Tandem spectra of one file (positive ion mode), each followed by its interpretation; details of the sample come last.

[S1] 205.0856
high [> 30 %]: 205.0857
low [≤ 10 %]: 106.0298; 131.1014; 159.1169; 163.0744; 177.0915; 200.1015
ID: Tentative composition C12H13O3+. Retention 21.2 min.

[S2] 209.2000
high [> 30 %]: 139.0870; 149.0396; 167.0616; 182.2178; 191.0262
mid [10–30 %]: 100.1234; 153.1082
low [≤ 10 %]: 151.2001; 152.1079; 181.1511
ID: Tentative composition C13H25N2+. A better scan would help confirm this. Some main peaks are unassigned, so the spectrum may be mixed. Retention 21.5 min.

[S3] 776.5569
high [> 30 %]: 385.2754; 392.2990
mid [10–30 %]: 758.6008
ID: Ion formula C45H79NO7P+; adduct and structure open. Retention 21.4 min.

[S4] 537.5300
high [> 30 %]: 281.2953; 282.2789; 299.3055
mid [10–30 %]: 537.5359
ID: Tentatively N-[2-(hexadecanoylamino)ethyl]hexadecanamide, CCCCCCCCCCCCCCCC(=O)NCCNC(=O)CCCCCCCCCCCCCCC or a related isomer (C34H68N2O2, [M+H]+). Likely class: Fatty Acyls. Retention 21.3 min.
Peak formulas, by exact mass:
- 281.2953 C18H37N2+
- 282.2789 C18H36NO+
- 299.3055 C18H39N2O+
- 537.5359 C34H69N2O2+ precursor
Candidates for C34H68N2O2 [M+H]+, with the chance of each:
- N-[2-(hexadecanoylamino)ethyl]hexadecanamide, CCCCCCCCCCCCCCCC(=O)NCCNC(=O)CCCCCCCCCCCCCCC 56%
- CCCCCCCCCCCCCCCCCC(=O)NCCNC(=O)CCCCCCCCCCCCC (in silico) 4%
- not listed 40%

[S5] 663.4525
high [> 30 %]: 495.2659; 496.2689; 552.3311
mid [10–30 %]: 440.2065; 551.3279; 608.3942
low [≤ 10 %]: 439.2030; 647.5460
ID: Likely Tris(2,4-di-tert-butylphenyl)phosphate, CC(C)(C)c1ccc(OP(=O)(Oc2ccc(C(C)(C)C)cc2C(C)(C)C)Oc2ccc(C(C)(C)C)cc2C(C)(C)C)c(C(C)(C)C)c1 (C42H63O4P, [M+H]+). Retention 21.2 min.

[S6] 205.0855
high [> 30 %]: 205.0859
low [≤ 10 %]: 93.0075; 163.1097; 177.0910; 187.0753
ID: C12H13O3+; most likely C12H12O3 as [M+H]+. No structure assigned. Retention 21.6 min.
Peak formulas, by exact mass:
- 177.0910 C11H13O2+ (loss of CO)
- 187.0753 C12H11O2+ (loss of H2O)
- 205.0859 C12H13O3+ precursor
Candidates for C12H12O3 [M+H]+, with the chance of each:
- 3-prop-1-enyl-3,4-dihydro-1H-isochromene-5,8-dione, CC=CC1CC2=C(CO1)C(=O)C=CC2=O 15%
- 1,3,5,6-tetramethyl-2-benzofuran-4,7-dione, CC1=C(C)C(=O)c2c(C)oc(C)c2C1=O 5%
- 5-hydroxy-2,2-dimethylchromene-6-carbaldehyde, CC1(C)C=Cc2c(ccc(C=O)c2O)O1 5%
- not listed 75%

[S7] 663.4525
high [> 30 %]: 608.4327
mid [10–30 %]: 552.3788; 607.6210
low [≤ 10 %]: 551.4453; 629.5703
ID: Likely Tris(2,4-di-tert-butylphenyl)phosphate, CC(C)(C)c1ccc(OP(=O)(Oc2ccc(C(C)(C)C)cc2C(C)(C)C)Oc2ccc(C(C)(C)C)cc2C(C)(C)C)c(C(C)(C)C)c1 (C42H63O4P, [M+H]+). Likely class: Organic phosphoric acids and derivatives. A better scan would help confirm this. Retention 21.2 min.
Candidates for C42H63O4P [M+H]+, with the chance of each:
- Tris(2,4-di-tert-butylphenyl)phosphate, CC(C)(C)c1ccc(OP(=O)(Oc2ccc(C(C)(C)C)cc2C(C)(C)C)Oc2ccc(C(C)(C)C)cc2C(C)(C)C)c(C(C)(C)C)c1 77%
- not listed 23%

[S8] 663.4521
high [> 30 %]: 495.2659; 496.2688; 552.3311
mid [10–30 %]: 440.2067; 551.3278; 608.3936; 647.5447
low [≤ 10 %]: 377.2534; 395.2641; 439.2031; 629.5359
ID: [M+H]+ of C42H63O4P; best candidate, uncertain: Tris(2,4-di-tert-butylphenyl)phosphate, CC(C)(C)c1ccc(OP(=O)(Oc2ccc(C(C)(C)C)cc2C(C)(C)C)Oc2ccc(C(C)(C)C)cc2C(C)(C)C)c(C(C)(C)C)c1. Retention 21.5 min.

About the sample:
Source: Homo sapiens
Acquired on: LTQ Velos ETD
Sample: clinical group: reference population, no known metabolic disease; method: LC-MS/MS lipidomics, positive mode; material: cerebrospinal fluid
Dataset: Undiagnosed Disease Network Study Results, CSF lipidomics and metabolomics
MassIVE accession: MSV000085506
